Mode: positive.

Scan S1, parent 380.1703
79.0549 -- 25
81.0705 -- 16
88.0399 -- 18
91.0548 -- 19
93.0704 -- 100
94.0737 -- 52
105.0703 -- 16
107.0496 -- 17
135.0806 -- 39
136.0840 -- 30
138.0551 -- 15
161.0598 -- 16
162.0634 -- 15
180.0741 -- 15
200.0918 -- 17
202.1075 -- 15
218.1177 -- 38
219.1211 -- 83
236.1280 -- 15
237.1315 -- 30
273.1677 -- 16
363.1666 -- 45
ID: Tentative composition C19H26NO7+. Retention time: 595 s.
Fragment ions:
m/z 79.0549 C6H7+
m/z 81.0705 C6H9+
m/z 88.0399 C3H6NO2+
m/z 91.0548 C7H7+
m/z 93.0704 C7H9+
m/z 105.0703 C8H9+
m/z 107.0496 C7H7O+
m/z 135.0806 C9H11O+
m/z 138.0551 C7H8NO2+
m/z 161.0598 C10H9O2+
m/z 200.0918 C9H14NO4+
m/z 202.1075 C9H16NO4+
m/z 218.1177 C13H16NO2+
m/z 236.1280 C13H18NO3+

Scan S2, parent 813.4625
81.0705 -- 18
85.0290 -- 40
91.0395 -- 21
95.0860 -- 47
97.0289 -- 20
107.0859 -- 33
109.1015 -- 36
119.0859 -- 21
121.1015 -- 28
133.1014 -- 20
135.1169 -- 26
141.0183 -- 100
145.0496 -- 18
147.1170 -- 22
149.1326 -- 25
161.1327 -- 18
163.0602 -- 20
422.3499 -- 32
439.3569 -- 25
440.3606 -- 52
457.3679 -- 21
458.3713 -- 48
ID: [M+H]+ of C42H68O15; a weak lead is Kudzusaponin SA1, CC1(C)CC2C3=CCC4C5(C)CCC(OC6OC(C(=O)O)C(O)C(O)C6OC6OC(CO)C(O)C(O)C6O)C(C)(CO)C5CCC4(C)C3(C)CCC2(C)C(O)C1O or something close to it. Retention time: 586 s.
Fragment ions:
m/z 81.0705 C6H9+
m/z 85.0290 C4H5O2+
m/z 91.0395 C3H7O3+
m/z 95.0860 C7H11+
m/z 97.0289 C5H5O2+
m/z 107.0859 C8H11+
m/z 109.1015 C8H13+
m/z 119.0859 C9H11+
m/z 121.1015 C9H13+
m/z 133.1014 C10H13+
m/z 135.1169 C10H15+
m/z 141.0183 C6H5O4+
m/z 145.0496 C6H9O4+
m/z 147.1170 C11H15+
m/z 149.1326 C11H17+
m/z 161.1327 C12H17+
m/z 163.0602 C6H11O5+
m/z 439.3569 C30H47O2+
m/z 457.3679 C30H49O3+

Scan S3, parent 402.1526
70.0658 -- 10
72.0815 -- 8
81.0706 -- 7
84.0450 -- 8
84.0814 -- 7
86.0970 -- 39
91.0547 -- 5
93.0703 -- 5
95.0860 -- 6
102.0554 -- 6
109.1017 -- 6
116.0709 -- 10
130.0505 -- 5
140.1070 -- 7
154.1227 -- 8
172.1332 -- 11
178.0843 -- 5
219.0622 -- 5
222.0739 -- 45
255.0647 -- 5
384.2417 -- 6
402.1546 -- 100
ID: C19H25NNaO7+; most likely C19H25NO7 as [M+Na]+. No structure assigned. This ion alone may not settle the call. Retention time: 568 s.
Fragment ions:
m/z 70.0658 C4H8N+
m/z 72.0815 C4H10N+
m/z 81.0706 C6H9+
m/z 84.0450 C4H6NO+
m/z 84.0814 C5H10N+
m/z 86.0970 C5H12N+
m/z 91.0547 C7H7+
m/z 93.0703 C7H9+
m/z 95.0860 C7H11+
m/z 102.0554 C4H8NO2+
m/z 109.1017 C8H13+
m/z 116.0709 C5H10NO2+
m/z 130.0505 C5H8NO3+
m/z 140.1070 C8H14NO+
m/z 154.1227 C9H16NO+
m/z 172.1332 C9H18NO2+
m/z 178.0843 C8H13NNaO2+
m/z 222.0739 C9H13NNaO4+
m/z 402.1546 precursor

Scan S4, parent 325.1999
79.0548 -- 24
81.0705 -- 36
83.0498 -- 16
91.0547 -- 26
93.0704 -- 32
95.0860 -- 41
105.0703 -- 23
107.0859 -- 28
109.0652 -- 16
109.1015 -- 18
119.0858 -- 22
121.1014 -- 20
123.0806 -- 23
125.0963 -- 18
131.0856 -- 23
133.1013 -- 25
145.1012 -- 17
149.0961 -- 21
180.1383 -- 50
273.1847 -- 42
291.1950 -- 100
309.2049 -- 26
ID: Ion formula C18H29O5+; adduct and structure open. Retention time: 572 s.
Fragment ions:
m/z 79.0548 C6H7+
m/z 81.0705 C6H9+
m/z 83.0498 C5H7O+
m/z 91.0547 C7H7+
m/z 93.0704 C7H9+
m/z 95.0860 C7H11+
m/z 105.0703 C8H9+
m/z 107.0859 C8H11+
m/z 109.0652 C7H9O+
m/z 109.1015 C8H13+
m/z 119.0858 C9H11+
m/z 121.1014 C9H13+
m/z 123.0806 C8H11O+
m/z 125.0963 C8H13O+
m/z 131.0856 C10H11+
m/z 133.1013 C10H13+
m/z 145.1012 C11H13+
m/z 149.0961 C10H13O+

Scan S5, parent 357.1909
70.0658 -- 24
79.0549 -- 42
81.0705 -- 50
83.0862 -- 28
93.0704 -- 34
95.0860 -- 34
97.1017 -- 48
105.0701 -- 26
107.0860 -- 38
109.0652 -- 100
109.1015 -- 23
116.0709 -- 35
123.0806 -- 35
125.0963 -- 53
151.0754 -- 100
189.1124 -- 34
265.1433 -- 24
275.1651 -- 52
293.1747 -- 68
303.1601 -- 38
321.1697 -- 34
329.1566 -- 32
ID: Losses from the precursor: 2 H2O to 321.1697, 3 H2O to 303.1601, CH2O2 + H2O to 293.1747. Low-mass fragments fit 125.0963 C8H13O+, 123.0806 C8H11O+, 116.0709 C5H10NO2+, 109.1015 C8H13+, 109.0652 C7H9O+, 107.0860 C8H11+, 105.0701 C8H9+, 97.1017 C7H13+, 95.0860 C7H11+, 93.0704 C7H9+, 83.0862 C6H11+, 81.0705 C6H9+, 79.0549 C6H7+, 70.0658 C4H8N+. Possible markers: 70.0658 (proline immonium). Formula: undetermined. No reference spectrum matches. Retention time: 591 s.

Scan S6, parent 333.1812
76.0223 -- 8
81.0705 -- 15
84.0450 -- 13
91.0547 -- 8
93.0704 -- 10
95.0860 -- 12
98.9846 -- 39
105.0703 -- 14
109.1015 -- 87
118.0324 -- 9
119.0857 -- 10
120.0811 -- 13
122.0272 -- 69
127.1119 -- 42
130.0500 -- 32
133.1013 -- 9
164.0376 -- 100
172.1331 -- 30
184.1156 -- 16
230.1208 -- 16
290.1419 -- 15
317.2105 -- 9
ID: Tentative composition C18H25N2O4+. A better scan would help confirm this. Retention time: 584 s.
Fragment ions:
m/z 81.0705 C6H9+
m/z 84.0450 C4H6NO+
m/z 91.0547 C7H7+
m/z 93.0704 C7H9+
m/z 95.0860 C7H11+
m/z 105.0703 C8H9+
m/z 109.1015 C8H13+
m/z 119.0857 C9H11+
m/z 120.0811 C8H10N+
m/z 127.1119 C8H15O+
m/z 130.0500 C5H8NO3+
m/z 133.1013 C10H13+
m/z 172.1331 C9H18NO2+

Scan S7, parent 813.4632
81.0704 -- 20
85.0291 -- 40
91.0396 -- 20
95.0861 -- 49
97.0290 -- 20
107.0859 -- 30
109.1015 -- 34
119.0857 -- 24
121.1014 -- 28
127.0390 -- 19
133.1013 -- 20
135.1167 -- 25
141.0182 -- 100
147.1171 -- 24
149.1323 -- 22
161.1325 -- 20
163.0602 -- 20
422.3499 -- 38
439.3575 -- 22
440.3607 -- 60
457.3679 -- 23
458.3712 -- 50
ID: [M+H]+ of C42H68O15; a weak lead is Kudzusaponin SA1, CC1(C)CC2C3=CCC4C5(C)CCC(OC6OC(C(=O)O)C(O)C(O)C6OC6OC(CO)C(O)C(O)C6O)C(C)(CO)C5CCC4(C)C3(C)CCC2(C)C(O)C1O or something close to it. Retention time: 576 s.
Fragment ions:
m/z 81.0704 C6H9+
m/z 85.0291 C4H5O2+
m/z 91.0396 C3H7O3+
m/z 95.0861 C7H11+
m/z 97.0290 C5H5O2+
m/z 107.0859 C8H11+
m/z 109.1015 C8H13+
m/z 119.0857 C9H11+
m/z 121.1014 C9H13+
m/z 127.0390 C6H7O3+
m/z 133.1013 C10H13+
m/z 135.1167 C10H15+
m/z 141.0182 C6H5O4+
m/z 147.1171 C11H15+
m/z 149.1323 C11H17+
m/z 161.1325 C12H17+
m/z 163.0602 C6H11O5+
m/z 439.3575 C30H47O2+
m/z 457.3679 C30H49O3+

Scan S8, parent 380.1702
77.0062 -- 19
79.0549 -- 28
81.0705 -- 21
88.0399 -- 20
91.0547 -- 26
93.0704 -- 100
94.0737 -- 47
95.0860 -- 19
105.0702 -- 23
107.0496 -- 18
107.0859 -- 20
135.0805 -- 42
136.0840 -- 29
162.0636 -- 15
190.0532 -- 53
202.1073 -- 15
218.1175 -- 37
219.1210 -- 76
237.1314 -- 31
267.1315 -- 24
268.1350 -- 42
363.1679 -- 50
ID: Tentative composition C19H26NO7+. Retention time: 575 s.
Fragment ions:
m/z 79.0549 C6H7+
m/z 81.0705 C6H9+
m/z 88.0399 C3H6NO2+
m/z 91.0547 C7H7+
m/z 93.0704 C7H9+
m/z 95.0860 C7H11+
m/z 105.0702 C8H9+
m/z 107.0496 C7H7O+
m/z 107.0859 C8H11+
m/z 135.0805 C9H11O+
m/z 202.1073 C9H16NO4+
m/z 218.1175 C13H16NO2+
m/z 363.1679 C19H25NO6+•

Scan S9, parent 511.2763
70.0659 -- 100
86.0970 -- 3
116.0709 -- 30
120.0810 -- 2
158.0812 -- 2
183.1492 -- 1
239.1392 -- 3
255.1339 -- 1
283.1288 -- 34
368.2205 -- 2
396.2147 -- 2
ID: Low-mass fragments fit 116.0709 C5H10NO2+. Candidate ion formulas, none certain: C24H39N4O8+, score 0.10. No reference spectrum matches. Retention time: 579 s.

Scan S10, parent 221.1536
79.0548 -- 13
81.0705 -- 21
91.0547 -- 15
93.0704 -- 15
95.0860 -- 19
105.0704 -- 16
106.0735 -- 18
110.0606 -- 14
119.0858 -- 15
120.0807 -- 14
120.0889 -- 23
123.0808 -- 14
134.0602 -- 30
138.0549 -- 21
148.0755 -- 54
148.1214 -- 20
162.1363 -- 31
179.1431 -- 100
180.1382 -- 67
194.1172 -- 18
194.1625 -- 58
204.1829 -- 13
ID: Losses from the precursor: C2H2O to 179.1431. Low-mass fragments fit 148.0755 C9H10NO+, 123.0808 C8H11O+, 119.0858 C9H11+, 105.0704 C8H9+, 95.0860 C7H11+, 93.0704 C7H9+, 91.0547 C7H7+, 81.0705 C6H9+, 79.0548 C6H7+. Formula: undetermined. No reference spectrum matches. Retention time: 594 s.

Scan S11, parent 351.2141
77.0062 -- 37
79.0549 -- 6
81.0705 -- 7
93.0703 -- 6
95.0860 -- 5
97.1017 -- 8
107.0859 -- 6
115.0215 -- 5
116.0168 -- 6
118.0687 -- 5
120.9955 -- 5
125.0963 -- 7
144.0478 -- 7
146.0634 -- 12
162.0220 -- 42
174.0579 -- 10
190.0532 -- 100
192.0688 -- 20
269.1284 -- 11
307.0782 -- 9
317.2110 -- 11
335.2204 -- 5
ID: Tentative composition C18H32NaO5+. A better scan would help confirm this. Much of the strong signal is not assigned to this ion. Retention time: 603 s.

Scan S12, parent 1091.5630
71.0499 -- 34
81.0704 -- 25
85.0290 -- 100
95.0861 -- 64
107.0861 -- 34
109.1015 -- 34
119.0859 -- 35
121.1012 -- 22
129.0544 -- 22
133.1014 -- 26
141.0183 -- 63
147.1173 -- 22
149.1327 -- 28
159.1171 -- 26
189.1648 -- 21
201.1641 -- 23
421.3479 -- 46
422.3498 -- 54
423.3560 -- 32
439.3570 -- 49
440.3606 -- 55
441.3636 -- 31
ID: [M+H]+ of C53H86O23; a weak lead is Kudzusaponin SA3, CC1OC(OC2C(OC3C(OC4CCC5(C)C(CCC6(C)C5CC=C5C7CC(C)(C)C(O)C(OC8OCC(O)C(O)C8O)C7(C)CCC56C)C4(C)CO)OC(C(=O)O)C(O)C3O)OC(CO)C(O)C2O)C(O)C(O)C1O or something close to it. Retention time: 575 s.
Possible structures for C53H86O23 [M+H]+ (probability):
Kudzusaponin SA3, CC1OC(OC2C(OC3C(OC4CCC5(C)C(CCC6(C)C5CC=C5C7CC(C)(C)C(O)C(OC8OCC(O)C(O)C8O)C7(C)CCC56C)C4(C)CO)OC(C(=O)O)C(O)C3O)OC(CO)C(O)C2O)C(O)C(O)C1O, p=0.10
CC1OC(OC2C(OC3C(OC4CCC5(C)C(CCC6(C)C5CC=C5C7CC(C)(CO)CC(O)C7(C)CCC56C)C4(C)CO)OC(C(=O)O)C(O)C3O)OC(CO)C(O)C2OC2OCC(O)C(O)C2O)C(O)C(O)C1O, p=0.04
other, p=0.86
Fragment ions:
m/z 71.0499 C4H7O+
m/z 81.0704 C6H9+
m/z 85.0290 C4H5O2+
m/z 95.0861 C7H11+
m/z 107.0861 C8H11+
m/z 109.1015 C8H13+
m/z 119.0859 C9H11+
m/z 121.1012 C9H13+
m/z 129.0544 C6H9O3+
m/z 133.1014 C10H13+
m/z 141.0183 C6H5O4+
m/z 147.1173 C11H15+
m/z 149.1327 C11H17+
m/z 159.1171 C12H15+
m/z 189.1648 C14H21+
m/z 201.1641 C15H21+
m/z 421.3479 C30H45O+
m/z 439.3570 C30H47O2+

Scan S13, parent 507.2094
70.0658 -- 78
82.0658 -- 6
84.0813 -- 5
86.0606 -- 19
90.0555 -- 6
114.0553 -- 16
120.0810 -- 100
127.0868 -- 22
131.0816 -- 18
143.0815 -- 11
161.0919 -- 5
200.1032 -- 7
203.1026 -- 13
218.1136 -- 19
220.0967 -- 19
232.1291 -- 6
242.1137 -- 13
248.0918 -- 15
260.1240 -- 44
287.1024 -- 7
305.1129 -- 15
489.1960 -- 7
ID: Low-mass fragments fit 161.0919 C6H13N2O3+, 143.0815 C6H11N2O2+, 131.0816 C5H11N2O2+, 127.0868 C6H11N2O+, 120.0810 C8H10N+, 114.0553 C5H8NO2+, 90.0555 C3H8NO2+, 86.0606 C4H8NO+, 84.0813 C5H10N+, 82.0658 C5H8N+, 70.0658 C4H8N+. Possible markers: 120.0810 (phenylalanine immonium), 70.0658 (proline immonium). Candidate ion formulas, none certain: C23H31N4O9+, score 0.12. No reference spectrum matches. Retention time: 569 s.

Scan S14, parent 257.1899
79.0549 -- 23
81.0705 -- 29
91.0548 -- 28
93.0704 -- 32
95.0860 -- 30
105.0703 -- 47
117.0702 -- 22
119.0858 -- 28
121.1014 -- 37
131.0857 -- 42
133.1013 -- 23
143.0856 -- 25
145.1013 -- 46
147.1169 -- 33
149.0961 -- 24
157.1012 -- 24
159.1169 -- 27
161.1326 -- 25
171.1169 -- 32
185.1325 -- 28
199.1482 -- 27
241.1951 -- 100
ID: Ion formula C18H25O+; adduct and structure open. Retention time: 593 s.
Fragment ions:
m/z 79.0549 C6H7+
m/z 81.0705 C6H9+
m/z 91.0548 C7H7+
m/z 93.0704 C7H9+
m/z 95.0860 C7H11+
m/z 105.0703 C8H9+
m/z 117.0702 C9H9+
m/z 119.0858 C9H11+
m/z 121.1014 C9H13+
m/z 131.0857 C10H11+
m/z 133.1013 C10H13+
m/z 143.0856 C11H11+
m/z 145.1013 C11H13+
m/z 147.1169 C11H15+
m/z 149.0961 C10H13O+
m/z 157.1012 C12H13+
m/z 159.1169 C12H15+ (C6H10O lost)
m/z 161.1326 C12H17+ (C6H8O lost)
m/z 171.1169 C13H15+ (C5H10O lost)
m/z 185.1325 C14H17+ (C4H8O lost)
m/z 199.1482 C15H19+ (C3H6O lost)

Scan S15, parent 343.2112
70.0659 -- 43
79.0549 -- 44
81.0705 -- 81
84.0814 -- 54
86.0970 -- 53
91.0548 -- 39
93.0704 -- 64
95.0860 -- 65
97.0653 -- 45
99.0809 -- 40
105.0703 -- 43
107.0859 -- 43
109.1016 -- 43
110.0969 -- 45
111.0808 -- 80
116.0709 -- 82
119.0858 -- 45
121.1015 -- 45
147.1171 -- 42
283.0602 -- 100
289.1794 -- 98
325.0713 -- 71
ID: Losses from the precursor: 3 H2O to 289.1794. Low-mass fragments fit 147.1171 C11H15+, 121.1015 C9H13+, 119.0858 C9H11+, 116.0709 C5H10NO2+, 111.0808 C7H11O+, 110.0969 C7H12N+, 109.1016 C8H13+, 107.0859 C8H11+, 105.0703 C8H9+, 99.0809 C6H11O+, 97.0653 C6H9O+, 95.0860 C7H11+, 93.0704 C7H9+, 91.0548 C7H7+, 86.0970 C5H12N+, 84.0814 C5H10N+, 81.0705 C6H9+, 79.0549 C6H7+. Possible markers: 91.0548 (benzyl or tropylium), 86.0970 (leucine or isoleucine immonium), 84.0814 (lysine or pipecolate immonium). Formula: undetermined. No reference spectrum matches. Retention time: 589 s.

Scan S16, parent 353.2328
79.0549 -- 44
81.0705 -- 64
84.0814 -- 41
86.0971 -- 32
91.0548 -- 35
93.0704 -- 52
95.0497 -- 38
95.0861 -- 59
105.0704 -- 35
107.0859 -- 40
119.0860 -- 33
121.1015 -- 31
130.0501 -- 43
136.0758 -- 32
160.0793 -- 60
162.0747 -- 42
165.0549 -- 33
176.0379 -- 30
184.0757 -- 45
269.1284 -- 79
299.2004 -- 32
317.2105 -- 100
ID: Low-mass fragments fit 136.0758 C8H10NO+, 130.0501 C5H8NO3+, 121.1015 C9H13+, 119.0860 C9H11+, 107.0859 C8H11+, 105.0704 C8H9+, 95.0861 C7H11+, 95.0497 C6H7O+, 93.0704 C7H9+, 91.0548 C7H7+, 86.0971 C5H12N+, 84.0814 C5H10N+, 81.0705 C6H9+, 79.0549 C6H7+. Possible markers: 136.0758 (tyrosine immonium), 91.0548 (benzyl or tropylium), 84.0814 (lysine or pipecolate immonium). Formula: undetermined. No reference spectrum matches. Retention time: 579 s.

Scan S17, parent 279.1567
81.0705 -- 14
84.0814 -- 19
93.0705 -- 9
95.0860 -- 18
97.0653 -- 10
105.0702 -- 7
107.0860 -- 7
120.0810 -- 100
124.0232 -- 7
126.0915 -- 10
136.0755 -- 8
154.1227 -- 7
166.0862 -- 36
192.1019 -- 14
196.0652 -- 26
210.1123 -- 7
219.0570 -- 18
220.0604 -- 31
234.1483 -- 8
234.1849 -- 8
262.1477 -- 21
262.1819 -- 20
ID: Low-mass fragments fit 154.1227 C9H16NO+, 126.0915 C7H12NO+, 120.0810 C8H10N+, 107.0860 C8H11+, 97.0653 C6H9O+, 95.0860 C7H11+, 93.0705 C7H9+, 84.0814 C5H10N+, 81.0705 C6H9+. Possible markers: 120.0810 (phenylalanine immonium), 84.0814 (lysine or pipecolate immonium). Formula: undetermined. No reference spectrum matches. Retention time: 599 s.

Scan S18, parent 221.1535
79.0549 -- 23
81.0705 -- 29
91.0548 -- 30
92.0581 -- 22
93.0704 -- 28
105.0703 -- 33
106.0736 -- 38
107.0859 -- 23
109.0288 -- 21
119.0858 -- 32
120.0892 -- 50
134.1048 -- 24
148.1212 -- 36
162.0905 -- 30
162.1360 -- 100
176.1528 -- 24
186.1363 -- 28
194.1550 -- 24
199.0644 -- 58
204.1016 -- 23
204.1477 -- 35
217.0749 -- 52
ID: Low-mass fragments fit 119.0858 C9H11+, 109.0288 C6H5O2+, 107.0859 C8H11+, 105.0703 C8H9+, 93.0704 C7H9+, 91.0548 C7H7+, 81.0705 C6H9+, 79.0549 C6H7+. Possible markers: 91.0548 (benzyl or tropylium). Formula: undetermined. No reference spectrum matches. Retention time: 583 s.

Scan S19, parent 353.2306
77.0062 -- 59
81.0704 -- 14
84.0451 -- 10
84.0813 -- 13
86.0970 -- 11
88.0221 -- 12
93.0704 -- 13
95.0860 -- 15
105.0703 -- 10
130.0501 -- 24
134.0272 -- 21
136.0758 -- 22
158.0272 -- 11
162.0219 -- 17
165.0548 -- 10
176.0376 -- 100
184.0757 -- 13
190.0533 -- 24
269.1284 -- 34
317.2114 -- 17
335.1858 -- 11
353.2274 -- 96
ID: Low-mass fragments fit 136.0758 C8H10NO+, 130.0501 C5H8NO3+, 105.0703 C8H9+, 95.0860 C7H11+, 93.0704 C7H9+, 86.0970 C5H12N+, 84.0813 C5H10N+, 84.0451 C4H6NO+, 81.0704 C6H9+. Possible markers: 136.0758 (tyrosine immonium). Formula: undetermined. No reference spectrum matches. Retention time: 571 s.

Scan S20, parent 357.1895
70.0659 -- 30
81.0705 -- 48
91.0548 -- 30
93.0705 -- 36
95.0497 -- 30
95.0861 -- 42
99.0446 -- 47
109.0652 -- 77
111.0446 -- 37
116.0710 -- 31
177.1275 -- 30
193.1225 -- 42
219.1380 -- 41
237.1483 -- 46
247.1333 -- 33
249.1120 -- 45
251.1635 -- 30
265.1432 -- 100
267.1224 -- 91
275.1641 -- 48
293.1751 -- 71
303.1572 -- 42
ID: Losses from the precursor: CH2O2 + H2O to 293.1751, C6H12O6 to 177.1275. Low-mass fragments fit 116.0710 C5H10NO2+, 111.0446 C6H7O2+, 109.0652 C7H9O+, 99.0446 C5H7O2+, 95.0861 C7H11+, 95.0497 C6H7O+, 93.0705 C7H9+, 91.0548 C7H7+, 81.0705 C6H9+. Possible markers: 91.0548 (benzyl or tropylium). Formula: undetermined. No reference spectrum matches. Retention time: 589 s.

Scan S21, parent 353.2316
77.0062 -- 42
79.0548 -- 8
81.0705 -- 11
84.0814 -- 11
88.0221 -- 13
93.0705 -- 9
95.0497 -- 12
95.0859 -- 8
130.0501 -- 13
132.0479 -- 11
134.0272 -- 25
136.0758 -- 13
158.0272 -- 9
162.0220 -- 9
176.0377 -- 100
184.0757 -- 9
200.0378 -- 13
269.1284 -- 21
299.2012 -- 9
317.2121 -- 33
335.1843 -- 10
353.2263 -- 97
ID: Losses from the precursor: 2 H2O to 317.2121. Low-mass fragments fit 136.0758 C8H10NO+, 130.0501 C5H8NO3+, 95.0859 C7H11+, 95.0497 C6H7O+, 93.0705 C7H9+, 84.0814 C5H10N+, 81.0705 C6H9+, 79.0548 C6H7+. Formula: undetermined. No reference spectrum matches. Retention time: 569 s.

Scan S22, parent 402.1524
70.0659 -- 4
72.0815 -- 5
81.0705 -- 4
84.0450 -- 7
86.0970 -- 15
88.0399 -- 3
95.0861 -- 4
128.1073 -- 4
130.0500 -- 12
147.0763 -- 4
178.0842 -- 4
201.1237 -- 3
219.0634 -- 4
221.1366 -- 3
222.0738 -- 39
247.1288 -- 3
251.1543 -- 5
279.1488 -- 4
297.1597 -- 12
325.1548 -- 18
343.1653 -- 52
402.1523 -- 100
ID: Tentative composition C19H25NNaO7+. This ion alone may not settle the call. Retention time: 594 s.

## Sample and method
Sample origin: Streptomyces pratensis
Mass spectrometer: Q Exactive
Extract: PBS
Genotype: wild type
Medium: SY
Title: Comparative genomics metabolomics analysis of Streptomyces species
